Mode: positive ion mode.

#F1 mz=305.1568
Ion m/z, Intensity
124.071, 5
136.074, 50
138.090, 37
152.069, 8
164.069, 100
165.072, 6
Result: Ion formula C14H25O7+; adduct and structure open. Possibly formed in the source. RT 196 s.

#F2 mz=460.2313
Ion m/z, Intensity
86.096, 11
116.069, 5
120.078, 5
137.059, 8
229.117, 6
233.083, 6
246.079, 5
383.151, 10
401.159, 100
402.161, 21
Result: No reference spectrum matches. Formula: undetermined. Small ions: 116.069 C5H10NO2+, 86.096 C5H12N+. RT 199 s.

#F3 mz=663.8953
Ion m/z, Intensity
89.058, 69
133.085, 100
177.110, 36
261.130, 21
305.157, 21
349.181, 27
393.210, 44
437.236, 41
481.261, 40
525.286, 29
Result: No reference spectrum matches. Formula: undetermined. Small ions: 89.058 C4H9O2+. Often a marker: 89.058 (polyethylene glycol unit); isomers are possible. RT 236 s.

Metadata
Organism: Homo sapiens
Mass spectrometer: maXis
Preparation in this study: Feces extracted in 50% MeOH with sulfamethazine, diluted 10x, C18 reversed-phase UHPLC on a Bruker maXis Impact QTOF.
This injection: treatment: no buffer; extract: 50% methanol; material: feces; method: C18 RP-UHPLC, Bruker maXis Impact; clinical group: HIV infection with opioid and methamphetamine addiction
Title: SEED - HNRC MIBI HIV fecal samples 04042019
